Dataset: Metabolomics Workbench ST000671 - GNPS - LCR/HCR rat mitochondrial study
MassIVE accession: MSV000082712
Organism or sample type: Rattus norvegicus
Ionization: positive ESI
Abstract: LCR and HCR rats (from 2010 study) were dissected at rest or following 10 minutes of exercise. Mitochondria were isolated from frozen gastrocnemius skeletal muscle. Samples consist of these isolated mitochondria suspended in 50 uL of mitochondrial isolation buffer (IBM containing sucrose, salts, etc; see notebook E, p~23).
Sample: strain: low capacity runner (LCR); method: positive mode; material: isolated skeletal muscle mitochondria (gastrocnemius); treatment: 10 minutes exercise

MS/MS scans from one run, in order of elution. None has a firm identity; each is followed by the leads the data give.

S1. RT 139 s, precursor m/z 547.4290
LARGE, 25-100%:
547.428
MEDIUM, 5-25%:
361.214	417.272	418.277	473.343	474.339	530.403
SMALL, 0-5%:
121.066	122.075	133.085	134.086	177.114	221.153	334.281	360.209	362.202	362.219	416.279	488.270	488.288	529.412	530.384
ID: Formula candidates: C36H55N2O2+ 0.18. Precursor loses NH3 to 530.403.

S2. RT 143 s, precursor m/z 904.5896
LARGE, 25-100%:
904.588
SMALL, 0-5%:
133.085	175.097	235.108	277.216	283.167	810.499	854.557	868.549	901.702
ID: Ion formula probably C47H87NO13P+.
Fragment ions: m/z 904.588 precursor | m/z 868.549 C47H81O12P+• | m/z 810.499 C44H75O11P+• | m/z 283.167 C12H28O5P+ | m/z 277.216 C18H29O2+ | m/z 235.108 C10H20O4P+ | m/z 175.097 C8H15O4+

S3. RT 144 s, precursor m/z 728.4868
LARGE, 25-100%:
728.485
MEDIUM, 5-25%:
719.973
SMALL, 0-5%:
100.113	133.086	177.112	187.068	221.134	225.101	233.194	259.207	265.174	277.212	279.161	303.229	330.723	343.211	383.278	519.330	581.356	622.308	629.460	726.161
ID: Small ions: 100.113 C6H14N+.

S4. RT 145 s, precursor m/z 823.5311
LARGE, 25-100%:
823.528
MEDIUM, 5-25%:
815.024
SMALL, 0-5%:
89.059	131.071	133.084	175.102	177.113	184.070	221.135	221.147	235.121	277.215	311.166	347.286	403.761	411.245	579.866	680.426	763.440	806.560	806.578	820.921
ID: Small ions: 131.071 C6H11O3+, 89.059 C4H9O2+.

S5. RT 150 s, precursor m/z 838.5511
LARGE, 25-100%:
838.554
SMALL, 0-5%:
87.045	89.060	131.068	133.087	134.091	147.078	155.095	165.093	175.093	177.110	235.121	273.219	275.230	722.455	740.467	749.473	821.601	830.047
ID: Small ions: 133.087 C6H13O3+, 89.060 C4H9O2+, 87.045 C4H7O2+. Often a marker: 133.087 (polyethylene glycol unit), 89.060 (polyethylene glycol unit); isomers are possible.

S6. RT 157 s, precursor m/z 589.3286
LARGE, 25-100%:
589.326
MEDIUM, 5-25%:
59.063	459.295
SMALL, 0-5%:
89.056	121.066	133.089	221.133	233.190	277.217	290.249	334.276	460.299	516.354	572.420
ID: Ion formula probably C35H45N2O6+. This ion alone may not settle the call.

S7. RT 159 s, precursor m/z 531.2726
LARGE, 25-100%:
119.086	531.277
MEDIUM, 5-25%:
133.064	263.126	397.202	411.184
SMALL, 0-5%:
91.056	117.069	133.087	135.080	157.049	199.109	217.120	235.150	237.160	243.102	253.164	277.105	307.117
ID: Ion formula probably C33H39O6+. This ion alone may not settle the call.
Fragment ions: m/z 531.277 precursor | m/z 397.202 C24H29O5+ (loss of C9H10O) | m/z 307.117 C16H19O6+ | m/z 253.164 C11H25O6+ | m/z 243.102 C15H15O3+ | m/z 235.150 C18H19+ | m/z 133.064 C9H9O+ | m/z 119.086 C9H11+

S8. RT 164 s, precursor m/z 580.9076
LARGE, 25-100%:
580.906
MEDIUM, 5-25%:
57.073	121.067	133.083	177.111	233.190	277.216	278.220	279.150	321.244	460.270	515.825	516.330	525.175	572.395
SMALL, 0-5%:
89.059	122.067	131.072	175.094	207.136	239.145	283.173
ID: Small ions: 89.059 C4H9O2+. Often a marker: 89.059 (polyethylene glycol unit); isomers are possible.

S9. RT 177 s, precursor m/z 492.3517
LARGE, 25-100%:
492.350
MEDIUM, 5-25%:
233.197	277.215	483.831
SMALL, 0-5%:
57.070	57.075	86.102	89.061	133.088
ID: Small ions: 89.061 C4H9O2+, 57.070 C4H9+. Often a marker: 89.061 (polyethylene glycol unit); isomers are possible.

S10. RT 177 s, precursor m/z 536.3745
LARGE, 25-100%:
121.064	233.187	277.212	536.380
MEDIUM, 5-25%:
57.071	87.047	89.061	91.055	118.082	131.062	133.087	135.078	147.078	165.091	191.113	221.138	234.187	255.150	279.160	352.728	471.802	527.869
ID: Small ions: 133.087 C6H13O3+, 91.055 C7H7+. Often a marker: 133.087 (polyethylene glycol unit); isomers are possible.

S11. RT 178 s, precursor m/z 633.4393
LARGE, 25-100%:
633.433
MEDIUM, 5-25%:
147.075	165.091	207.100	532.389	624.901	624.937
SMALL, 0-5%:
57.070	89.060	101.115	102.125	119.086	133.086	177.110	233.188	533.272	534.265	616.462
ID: Small ions: 119.086 C9H11+, 89.060 C4H9O2+, 57.070 C4H9+. Often a marker: 89.060 (polyethylene glycol unit); isomers are possible.

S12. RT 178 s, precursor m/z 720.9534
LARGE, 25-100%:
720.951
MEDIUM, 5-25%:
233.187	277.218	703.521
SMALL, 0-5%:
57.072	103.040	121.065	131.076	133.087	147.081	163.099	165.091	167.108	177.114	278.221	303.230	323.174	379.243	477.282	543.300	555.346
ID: Small ions: 167.108 C10H15O2+, 133.087 C6H13O3+, 121.065 C8H9O+, 103.040 C4H7O3+. Often a marker: 133.087 (polyethylene glycol unit); isomers are possible.

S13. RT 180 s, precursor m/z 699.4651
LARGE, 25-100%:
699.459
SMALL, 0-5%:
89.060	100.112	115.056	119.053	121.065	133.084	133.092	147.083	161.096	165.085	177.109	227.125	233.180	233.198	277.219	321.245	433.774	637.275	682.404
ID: Small ions: 100.112 C6H14N+, 89.060 C4H9O2+. Often a marker: 89.060 (polyethylene glycol unit); isomers are possible.

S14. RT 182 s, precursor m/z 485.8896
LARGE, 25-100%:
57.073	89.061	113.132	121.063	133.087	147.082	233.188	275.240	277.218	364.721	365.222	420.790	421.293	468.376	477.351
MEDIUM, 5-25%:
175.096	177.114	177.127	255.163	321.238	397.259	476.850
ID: Small ions: 113.132 C8H17+.

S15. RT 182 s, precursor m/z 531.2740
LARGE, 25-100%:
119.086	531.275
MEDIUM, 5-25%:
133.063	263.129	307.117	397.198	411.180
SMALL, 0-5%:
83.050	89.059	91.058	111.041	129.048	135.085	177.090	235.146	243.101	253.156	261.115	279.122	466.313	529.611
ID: Formula candidates: C28H44NaO6S+ 0.15. Small ions: 119.086 C9H11+.

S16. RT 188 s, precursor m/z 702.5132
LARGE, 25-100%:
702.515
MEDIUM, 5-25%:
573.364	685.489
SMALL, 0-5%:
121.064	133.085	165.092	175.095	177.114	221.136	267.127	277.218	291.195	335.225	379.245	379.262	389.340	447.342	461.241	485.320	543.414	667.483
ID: Precursor loses NH3 to 685.489.

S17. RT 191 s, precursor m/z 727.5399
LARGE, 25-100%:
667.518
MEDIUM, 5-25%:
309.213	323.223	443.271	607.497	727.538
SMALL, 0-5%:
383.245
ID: Formula candidates: C38H81O8P2+ 0.13. Precursor loses C2H4O2 to 667.518.

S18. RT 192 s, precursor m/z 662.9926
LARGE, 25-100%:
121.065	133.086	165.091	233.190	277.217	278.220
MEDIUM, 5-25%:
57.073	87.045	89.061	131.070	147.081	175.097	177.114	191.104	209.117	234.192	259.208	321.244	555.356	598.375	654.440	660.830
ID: Small ions: 89.061 C4H9O2+, 87.045 C4H7O2+.

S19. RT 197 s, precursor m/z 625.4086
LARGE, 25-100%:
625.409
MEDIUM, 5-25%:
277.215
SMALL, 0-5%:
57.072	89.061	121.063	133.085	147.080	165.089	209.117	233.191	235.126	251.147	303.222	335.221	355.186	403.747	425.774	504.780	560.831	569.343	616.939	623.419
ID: Small ions: 89.061 C4H9O2+.

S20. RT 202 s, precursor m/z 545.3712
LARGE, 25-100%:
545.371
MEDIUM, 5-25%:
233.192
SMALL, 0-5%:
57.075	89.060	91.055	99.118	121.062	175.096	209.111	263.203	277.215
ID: Small ions: 99.118 C7H15+, 91.055 C7H7+, 89.060 C4H9O2+. Often a marker: 91.055 (benzyl or tropylium), 89.060 (polyethylene glycol unit); isomers are possible.

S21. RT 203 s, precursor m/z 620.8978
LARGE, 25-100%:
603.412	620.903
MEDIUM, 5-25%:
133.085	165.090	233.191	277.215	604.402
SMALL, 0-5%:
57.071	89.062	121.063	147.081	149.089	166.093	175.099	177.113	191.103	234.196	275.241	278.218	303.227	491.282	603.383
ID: No annotation.

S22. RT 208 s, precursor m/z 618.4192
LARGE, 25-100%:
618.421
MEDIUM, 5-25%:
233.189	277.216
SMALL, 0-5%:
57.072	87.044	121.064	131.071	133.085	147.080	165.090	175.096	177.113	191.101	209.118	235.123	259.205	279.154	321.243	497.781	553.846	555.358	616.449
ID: Ion C32H60NO10+, likely [M+NH4]+ of C32H56O10; structure open.
Fragment ions: m/z 618.421 precursor | m/z 321.243 C20H33O3+ | m/z 277.216 C18H29O2+ | m/z 259.205 C18H27O+ | m/z 233.189 C16H25O+ | m/z 209.118 C12H17O3+ | m/z 177.113 C8H17O4+ | m/z 175.096 C8H15O4+ | m/z 165.090 C10H13O2+ | m/z 147.080 C10H11O+ | m/z 133.085 C6H13O3+ | m/z 131.071 C6H11O3+ | m/z 121.064 C8H9O+ | m/z 87.044 C4H7O2+
Structure candidates for C32H56O10 [M+NH4]+, most likely first: CCCCCCCCc1ccc(OCCOCCOCCOCCOCCOCCOCCOCCC(=O)OC)cc1 (30%) | COC(=O)CCOCCOCCOCCOCCOCCOCCOCCOc1ccc(C(C)(C)CC(C)(C)C)cc1 (in silico) (6%) | CCCCCCCCc1ccc(OCCOCCOCCOCCOCCOCCOCCOCCOC(C)=O)cc1 (6%) | none of these (58%)
